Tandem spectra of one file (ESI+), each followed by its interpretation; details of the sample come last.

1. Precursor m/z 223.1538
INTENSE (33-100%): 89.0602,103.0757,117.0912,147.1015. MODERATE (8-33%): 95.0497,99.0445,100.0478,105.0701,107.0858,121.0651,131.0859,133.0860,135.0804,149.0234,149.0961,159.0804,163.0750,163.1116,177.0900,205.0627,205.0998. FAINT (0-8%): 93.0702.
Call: Tentatively Tetraglyme, COCCOCCOCCOCCOC or a related isomer (C10H22O5, [M+H]+). A better scan would help confirm this. tR 208 s.
Annotated peaks: 89.0602: C4H9O2+; 93.0702: C7H9+; 95.0497: C6H7O+; 99.0445: C5H7O2+; 103.0757: C5H11O2+; 105.0701: C8H9+; 107.0858: C8H11+; 117.0912: C6H13O2+; 121.0651: C8H9O+; 133.0860: C6H13O3+ (loss of C4H10O2); 135.0804: C9H11O+ (loss of CH12O4); 147.1015: C7H15O3+ (loss of C3H8O2)
Candidates for C10H22O5 [M+H]+, with the chance of each: Tetraglyme, COCCOCCOCCOCCOC: 18%; something else: 82%

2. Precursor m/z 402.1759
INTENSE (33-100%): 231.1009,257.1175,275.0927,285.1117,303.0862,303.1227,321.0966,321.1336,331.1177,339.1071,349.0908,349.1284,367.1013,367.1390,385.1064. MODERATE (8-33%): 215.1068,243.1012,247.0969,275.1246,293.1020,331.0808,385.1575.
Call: C18H28NO9+; most likely C18H24O9 as [M+NH4]+. No structure assigned. tR 186 s.
Annotated peaks: 215.1068: C14H15O2+; 243.1012: C15H15O3+; 257.1175: C16H17O3+; 285.1117: C17H17O4+; 293.1020: C15H17O6+; 303.0862: C16H15O6+ (loss of C2H13NO3); 303.1227: C17H19O5+ (loss of CH9NO4); 321.0966: C16H17O7+ (loss of C2H11NO2); 321.1336: C17H21O6+ (loss of CH7NO3); 331.1177: C18H19O6+ (loss of H9NO3); 339.1071: C16H19O8+ (loss of C2H9NO); 349.1284: C18H21O7+ (loss of 2 H2O + NH3); 367.1390: C18H23O8+ (loss of H2O + NH3)

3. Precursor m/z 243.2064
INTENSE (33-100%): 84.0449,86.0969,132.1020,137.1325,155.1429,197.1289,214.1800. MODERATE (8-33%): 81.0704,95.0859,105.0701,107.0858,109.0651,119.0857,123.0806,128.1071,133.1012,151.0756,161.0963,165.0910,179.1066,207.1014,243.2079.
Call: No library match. Candidate ion formulas, none certain: C13H27N2O2+ (score 0.39, explains 74%). Small ions: 155.1429 C10H19O+, 137.1325 C10H17+, 132.1020 C6H14NO2+, 128.1071 C7H14NO+, 95.0859 C7H11+, 86.0969 C5H12N+, 84.0449 C4H6NO+, 81.0704 C6H9+. Commonly read as 86.0969 (leucine or isoleucine immonium), 84.0449 (glutamate or glutamine fragment), though other structures fit. tR 214 s.

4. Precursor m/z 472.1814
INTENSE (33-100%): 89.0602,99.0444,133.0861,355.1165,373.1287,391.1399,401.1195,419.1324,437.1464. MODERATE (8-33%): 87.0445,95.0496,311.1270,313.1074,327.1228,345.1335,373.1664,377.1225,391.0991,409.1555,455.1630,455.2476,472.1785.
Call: C21H30NO11+; most likely C21H26O11 as [M+NH4]+. No structure assigned. tR 219 s.
Annotated peaks: 87.0445: C4H7O2+; 89.0602: C4H9O2+; 95.0496: C6H7O+; 99.0444: C5H7O2+; 133.0861: C6H13O3+; 311.1270: C19H19O4+; 313.1074: C18H17O5+; 327.1228: C19H19O5+; 345.1335: C19H21O6+; 373.1287: C20H21O7+ (loss of CH9NO4); 377.1225: C19H21O8+ (loss of C2H9NO3); 391.1399: C20H23O8+ (loss of CH7NO3); 472.1785: C21H30NO11+ precursor

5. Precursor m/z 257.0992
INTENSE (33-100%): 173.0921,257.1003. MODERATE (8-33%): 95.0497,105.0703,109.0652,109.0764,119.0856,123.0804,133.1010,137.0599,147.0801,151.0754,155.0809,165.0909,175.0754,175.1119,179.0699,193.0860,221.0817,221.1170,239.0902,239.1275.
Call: The ion is C10H18NaO6+. Another ion of the same compound would help confirm this. tR 211 s.

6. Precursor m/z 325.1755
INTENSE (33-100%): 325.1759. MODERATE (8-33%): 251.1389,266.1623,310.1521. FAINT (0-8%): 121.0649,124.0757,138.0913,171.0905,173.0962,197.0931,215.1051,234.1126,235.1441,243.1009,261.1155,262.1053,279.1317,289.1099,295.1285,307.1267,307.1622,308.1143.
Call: Tentative composition C16H25N2O5+. tR 213 s.
Annotated peaks: 121.0649: C8H9O+; 124.0757: C7H10NO+; 138.0913: C8H12NO+; 173.0962: C12H13O+; 197.0931: C9H13N2O3+; 234.1126: C13H16NO3+ (loss of C3H9NO2); 235.1441: C13H19N2O2+ (loss of C3H6O3); 243.1009: C15H15O3+ (loss of CH10N2O2); 251.1389: C13H19N2O3+ (loss of C3H6O2); 266.1623: C14H22N2O3+•; 295.1285: C14H19N2O5+ (loss of C2H6); 310.1521: C15H22N2O5+•; 325.1759: C16H25N2O5+ precursor

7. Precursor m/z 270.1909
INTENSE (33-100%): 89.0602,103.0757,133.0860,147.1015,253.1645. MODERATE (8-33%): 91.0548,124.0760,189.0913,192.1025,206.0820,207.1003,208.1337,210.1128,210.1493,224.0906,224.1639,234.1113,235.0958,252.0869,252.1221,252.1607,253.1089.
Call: [M+NH4]+ of C11H24O6; best candidate, uncertain: 2,5,8,11,14-Pentaoxahexadecan-16-ol, COCCOCCOCCOCCOCCO. tR 199 s.
Annotated peaks: 89.0602: C4H9O2+; 91.0548: C7H7+; 103.0757: C5H11O2+; 133.0860: C6H13O3+; 147.1015: C7H15O3+; 253.1645: C11H25O6+ (loss of NH3)
Candidates for C11H24O6 [M+NH4]+, with the chance of each: 2,5,8,11,14-Pentaoxahexadecan-16-ol, COCCOCCOCCOCCOCCO: 64%; something else: 36%

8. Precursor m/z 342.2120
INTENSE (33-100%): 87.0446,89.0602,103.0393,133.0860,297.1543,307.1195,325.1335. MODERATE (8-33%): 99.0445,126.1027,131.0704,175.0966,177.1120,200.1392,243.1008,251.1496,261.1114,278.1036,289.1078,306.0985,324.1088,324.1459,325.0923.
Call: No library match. Candidate ion formulas, none certain: C14H32NO8+ (score 0.52, explains 57%). If C14H32NO8+: assigned ions: 297.1543 C12H25O8+, 251.1496 C11H23O6+, 177.1120 C8H17O4+, 175.0966 C8H15O4+, 133.0860 C6H13O3+, 131.0704 C6H11O3+, 103.0393 C4H7O3+, 99.0445 C5H7O2+, 89.0602 C4H9O2+, 87.0446 C4H7O2+. Precursor loses C2H7N to 297.1543, C3H9NO2 to 251.1496. tR 179 s.

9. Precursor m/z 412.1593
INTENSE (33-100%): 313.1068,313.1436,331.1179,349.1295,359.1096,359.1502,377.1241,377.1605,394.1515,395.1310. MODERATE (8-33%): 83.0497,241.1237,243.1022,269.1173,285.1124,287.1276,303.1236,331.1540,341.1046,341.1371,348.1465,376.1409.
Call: C19H26NO9+; most likely C19H22O9 as [M+NH4]+. No structure assigned. tR 212 s.
Annotated peaks: 83.0497: C5H7O+; 243.1022: C15H15O3+; 269.1173: C17H17O3+; 285.1124: C17H17O4+; 287.1276: C17H19O4+; 303.1236: C17H19O5+; 313.1068: C18H17O5+ (loss of CH9NO4); 331.1179: C18H19O6+ (loss of CH7NO3); 349.1295: C18H21O7+ (loss of CH5NO2); 377.1241: C19H21O8+ (loss of H2O + NH3)

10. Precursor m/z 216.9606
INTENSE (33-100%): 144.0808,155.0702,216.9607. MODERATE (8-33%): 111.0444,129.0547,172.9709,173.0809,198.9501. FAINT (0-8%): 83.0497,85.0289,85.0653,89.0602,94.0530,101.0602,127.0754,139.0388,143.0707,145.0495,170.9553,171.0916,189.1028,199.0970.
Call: Tentative composition C6H6BrN2O2+. The call may need more than this one scan. Some main peaks are unassigned, so the spectrum may be mixed. tR 198 s.

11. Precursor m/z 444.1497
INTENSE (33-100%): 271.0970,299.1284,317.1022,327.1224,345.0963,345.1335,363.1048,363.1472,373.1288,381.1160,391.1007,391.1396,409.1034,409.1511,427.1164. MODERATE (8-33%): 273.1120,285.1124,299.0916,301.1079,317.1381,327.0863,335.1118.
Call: C19H26NO11+; most likely C19H22O11 as [M+NH4]+. No structure assigned. A better scan would help confirm this. tR 191 s.
Annotated peaks: 271.0970: C16H15O4+; 273.1120: C16H17O4+; 285.1124: C17H17O4+; 299.0916: C17H15O5+; 299.1284: C18H19O4+; 301.1079: C17H17O5+; 317.1022: C17H17O6+; 317.1381: C18H21O5+; 327.0863: C18H15O6+; 335.1118: C17H19O7+; 345.0963: C18H17O7+ (loss of CH9NO4)

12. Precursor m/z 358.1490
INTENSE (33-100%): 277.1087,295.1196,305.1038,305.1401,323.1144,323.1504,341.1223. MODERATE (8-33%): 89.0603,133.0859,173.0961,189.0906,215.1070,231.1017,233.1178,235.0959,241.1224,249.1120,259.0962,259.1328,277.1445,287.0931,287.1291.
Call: C16H24NO8+; most likely C16H20O8 as [M+NH4]+. No structure assigned. A better scan would help confirm this. tR 214 s.
Annotated peaks: 89.0603: C4H9O2+; 133.0859: C6H13O3+; 173.0961: C12H13O+; 189.0906: C12H13O2+; 215.1070: C14H15O2+; 231.1017: C14H15O3+; 233.1178: C14H17O3+; 235.0959: C13H15O4+; 249.1120: C14H17O4+; 259.0962: C15H15O4+ (loss of CH9NO4); 341.1223: C16H21O8+ (loss of NH3)

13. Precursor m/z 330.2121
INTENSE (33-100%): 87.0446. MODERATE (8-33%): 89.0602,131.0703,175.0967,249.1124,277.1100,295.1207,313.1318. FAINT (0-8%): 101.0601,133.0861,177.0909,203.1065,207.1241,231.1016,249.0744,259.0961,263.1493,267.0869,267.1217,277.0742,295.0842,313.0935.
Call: Tentative composition C13H32NO8+. Another ion of the same compound would help confirm this. tR 188 s.
Annotated peaks: 87.0446: C4H7O2+; 89.0602: C4H9O2+; 101.0601: C5H9O2+; 131.0703: C6H11O3+; 133.0861: C6H13O3+; 175.0967: C8H15O4+; 177.0909: C11H13O2+; 263.1493: C12H23O6+ (loss of CH9NO2)

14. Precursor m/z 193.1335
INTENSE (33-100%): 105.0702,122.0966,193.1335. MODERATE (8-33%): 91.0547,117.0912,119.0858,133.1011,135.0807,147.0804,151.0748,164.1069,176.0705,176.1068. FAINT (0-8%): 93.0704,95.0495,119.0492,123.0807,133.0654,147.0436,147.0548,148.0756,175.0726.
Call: Likely 3-amino-N-(2-phenylethyl)propanamide, NCCC(=O)NCCc1ccccc1 (C11H16N2O, [M+H]+). tR 200 s.
Annotated peaks: 91.0547: C7H7+ benzyl/tropylium; 93.0704: C7H9+ (*Cc1ccccc1); 95.0495: C6H7O+ (loss of C5H10N2); 105.0702: C8H9+ (*CCc1ccccc1); 119.0492: C8H7O+ (loss of C3H10N2); 119.0858: C9H11+ (loss of C2H6N2O); 122.0966: C8H12N+ (*NCCc1ccccc1); 123.0807: C8H11O+ (loss of C3H6N2); 133.0654: C9H9O+ (loss of C2H8N2); 133.1011: C10H13+ (loss of CH4N2O); 135.0807: C9H11O+ (loss of C2H6N2); 147.0804: C10H11O+ (loss of CH6N2); 148.0756: C9H10NO+ (loss of C2H7N); 164.1069: C10H14NO+ (loss of CH3N); 176.1068: C11H14NO+ (loss of NH3); 193.1335: C11H17N2O+ precursor
Candidates for C11H16N2O [M+H]+, with the chance of each: 3-amino-N-(2-phenylethyl)propanamide, NCCC(=O)NCCc1ccccc1: 73%; something else: 27%

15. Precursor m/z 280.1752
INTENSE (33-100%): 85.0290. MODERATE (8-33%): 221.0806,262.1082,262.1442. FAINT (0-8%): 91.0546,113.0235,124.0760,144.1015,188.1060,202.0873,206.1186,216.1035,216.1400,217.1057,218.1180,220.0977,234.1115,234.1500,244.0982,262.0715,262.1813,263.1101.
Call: Tentative composition C12H26NO6+. Another ion of the same compound would help confirm this. tR 210 s.
Annotated peaks: 85.0290: C4H5O2+; 91.0546: C7H7+; 113.0235: C5H5O3+; 144.1015: C7H14NO2+

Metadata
Source given for the study: environmental samples
MS platform: Q Exactive
Preparation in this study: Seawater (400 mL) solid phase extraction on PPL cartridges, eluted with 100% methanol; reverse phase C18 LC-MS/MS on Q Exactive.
Depth (m): 10
Method: C18 reverse phase, Q Exactive
Setting: nearshore
Extract: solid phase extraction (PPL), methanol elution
Material: seawater dissolved organic matter
Data set: DOM samples from Aruba 2019
